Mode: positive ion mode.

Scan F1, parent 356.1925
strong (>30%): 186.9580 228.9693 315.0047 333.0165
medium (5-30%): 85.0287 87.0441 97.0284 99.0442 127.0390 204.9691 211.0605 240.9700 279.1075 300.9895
Tentative composition C14H30NO9+. This ion alone may not settle the call. Some main peaks are unassigned, so the spectrum may be mixed. Observed at 0.7 min.

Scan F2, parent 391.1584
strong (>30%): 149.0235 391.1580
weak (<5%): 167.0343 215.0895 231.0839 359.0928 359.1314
Neutral losses: CH4O to 359.1314. Formula candidates: C15H28NaO10+ (72% of fragment height); C21H27O5S+ (76% of fragment height). Observed at 2.3 min.

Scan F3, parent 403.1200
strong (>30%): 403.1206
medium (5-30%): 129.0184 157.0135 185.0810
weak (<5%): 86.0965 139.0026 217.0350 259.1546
Low-mass fragments fit 157.0135 C6H5O5+, 129.0184 C5H5O4+. Formula candidates: C15H24NaO11+ (80% of fragment height). Observed at 3.1 min.

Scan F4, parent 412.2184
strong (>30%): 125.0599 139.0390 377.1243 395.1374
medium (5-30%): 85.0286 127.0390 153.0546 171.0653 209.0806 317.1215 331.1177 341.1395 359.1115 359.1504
Low-mass fragments fit 171.0653 C8H11O4+, 153.0546 C8H9O3+, 139.0390 C7H7O3+, 127.0390 C6H7O3+, 125.0599 C7H9O2+, 85.0286 C4H5O2+. Observed at 3.6 min.

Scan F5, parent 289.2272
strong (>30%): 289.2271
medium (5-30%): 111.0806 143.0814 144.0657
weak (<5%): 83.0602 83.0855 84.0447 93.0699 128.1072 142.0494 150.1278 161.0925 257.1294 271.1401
Low-mass fragments fit 150.1278 C10H16N+, 128.1072 C7H14NO+, 111.0806 C7H11O+, 93.0699 C7H9+, 84.0447 C4H6NO+, 83.0855 C6H11+, 83.0602 C4H7N2+. Commonly read as 84.0447 (glutamate or glutamine fragment), though other structures fit. Observed at 3.9 min.

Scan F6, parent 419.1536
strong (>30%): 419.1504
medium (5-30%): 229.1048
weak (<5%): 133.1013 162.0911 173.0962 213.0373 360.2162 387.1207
C16H28NaO11+; most likely C16H28O11 as [M+Na]+. No structure assigned. This ion alone may not settle the call. Observed at 3.9 min.
Peak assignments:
  419.1504 C16H28NaO11+ precursor
  229.1048 C9H18NaO5+
  213.0373 C7H10NaO6+
  173.0962 C12H13O+
  133.1013 C10H13+

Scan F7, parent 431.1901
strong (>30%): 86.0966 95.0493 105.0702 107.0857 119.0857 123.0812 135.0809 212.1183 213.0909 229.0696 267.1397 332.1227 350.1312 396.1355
Low-mass fragments fit 135.0809 C9H11O+, 119.0857 C9H11+, 107.0857 C8H11+, 105.0702 C8H9+, 95.0493 C6H7O+, 86.0966 C5H12N+. Commonly read as 86.0966 (leucine or isoleucine immonium), though other structures fit. Observed at 4.0 min.

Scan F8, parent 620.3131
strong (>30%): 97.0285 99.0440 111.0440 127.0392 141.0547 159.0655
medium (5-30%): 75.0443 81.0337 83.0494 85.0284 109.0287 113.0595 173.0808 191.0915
Low-mass fragments fit 159.0655 C7H11O4+, 141.0547 C7H9O3+, 127.0392 C6H7O3+, 113.0595 C6H9O2+, 111.0440 C6H7O2+, 109.0287 C6H5O2+, 99.0440 C5H7O2+, 97.0285 C5H5O2+, 85.0284 C4H5O2+, 83.0494 C5H7O+, 81.0337 C5H5O+, 75.0443 C3H7O2+. Formula candidates: C38H42N3O5+ (92% of fragment height). Observed at 4.2 min.

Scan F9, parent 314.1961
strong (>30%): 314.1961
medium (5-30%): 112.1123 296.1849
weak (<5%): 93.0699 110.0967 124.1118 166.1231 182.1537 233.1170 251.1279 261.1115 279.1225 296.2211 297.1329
Tentative composition C16H28NO5+. Observed at 4.7 min.
Peak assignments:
  314.1961 C16H28NO5+ precursor
  251.1279 C14H19O4+ (loss of C2H9NO)
  233.1170 C14H17O3+ (loss of C2H11NO2)
  182.1537 C11H20NO+
  166.1231 C10H16NO+
  124.1118 C8H14N+
  112.1123 C7H14N+
  110.0967 C7H12N+
  93.0699 C7H9+

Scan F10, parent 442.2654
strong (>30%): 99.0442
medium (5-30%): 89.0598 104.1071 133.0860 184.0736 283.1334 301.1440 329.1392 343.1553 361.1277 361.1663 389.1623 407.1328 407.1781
[M+NH4]+ of C19H36O10; a weak lead is C=CC(=O)OCCOCCOCCOCCOCCOCCOCCOCCO or something close to it. Observed at 5.1 min.
Peak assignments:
  184.0736 C9H12O4+•
  133.0860 C6H13O3+
  99.0442 C5H7O2+
  89.0598 C4H9O2+
Structure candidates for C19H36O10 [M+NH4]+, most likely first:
  C=CC(=O)OCCOCCOCCOCCOCCOCCOCCOCCO 33%
  other 67%

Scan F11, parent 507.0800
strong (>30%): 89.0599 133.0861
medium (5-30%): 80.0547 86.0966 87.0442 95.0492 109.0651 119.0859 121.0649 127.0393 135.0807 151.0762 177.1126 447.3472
Low-mass fragments fit 135.0807 C9H11O+, 133.0861 C6H13O3+, 127.0393 C6H7O3+, 121.0649 C8H9O+, 119.0859 C9H11+, 109.0651 C7H9O+, 95.0492 C6H7O+, 89.0599 C4H9O2+, 87.0442 C4H7O2+, 86.0966 C5H12N+. Commonly read as 133.0861 (polyethylene glycol unit), 89.0599 (polyethylene glycol unit), 86.0966 (leucine or isoleucine immonium), though other structures fit. Observed at 6.7 min.

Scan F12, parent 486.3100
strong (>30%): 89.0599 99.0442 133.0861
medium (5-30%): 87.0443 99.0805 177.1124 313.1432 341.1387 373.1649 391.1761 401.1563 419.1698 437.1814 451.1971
Low-mass fragments fit 133.0861 C6H13O3+, 99.0805 C6H11O+, 99.0442 C5H7O2+, 89.0599 C4H9O2+, 87.0443 C4H7O2+. Commonly read as 133.0861 (polyethylene glycol unit), 89.0599 (polyethylene glycol unit), though other structures fit. Observed at 7.3 min.

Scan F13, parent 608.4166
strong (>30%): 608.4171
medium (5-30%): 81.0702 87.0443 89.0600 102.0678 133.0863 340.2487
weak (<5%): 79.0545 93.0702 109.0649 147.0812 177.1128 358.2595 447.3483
Tentative composition C34H58NO8+. Observed at 7.9 min.
Peak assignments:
  608.4171 C34H58NO8+ precursor
  447.3483 C28H47O4+
  358.2595 C19H36NO5+
  340.2487 C19H34NO4+
  147.0812 C10H11O+
  109.0649 C7H9O+
  93.0702 C7H9+
  87.0443 C4H7O2+
  81.0702 C6H9+
  79.0545 C6H7+

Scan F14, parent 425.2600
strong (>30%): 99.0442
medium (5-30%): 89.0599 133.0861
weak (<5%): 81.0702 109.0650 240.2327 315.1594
Low-mass fragments fit 133.0861 C6H13O3+, 99.0442 C5H7O2+, 89.0599 C4H9O2+. Commonly read as 89.0599 (polyethylene glycol unit), though other structures fit. Observed at 8.5 min.

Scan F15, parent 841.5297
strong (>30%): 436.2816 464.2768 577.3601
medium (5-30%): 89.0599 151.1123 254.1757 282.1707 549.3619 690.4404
Low-mass fragments fit 151.1123 C10H15O+, 89.0599 C4H9O2+. Observed at 8.7 min.

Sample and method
Source given for the study: environmental samples
Mass spectrometer: Q Exactive
Extract: solid-phase extraction (PPL)
Setting: coral reef, Moorea
Material: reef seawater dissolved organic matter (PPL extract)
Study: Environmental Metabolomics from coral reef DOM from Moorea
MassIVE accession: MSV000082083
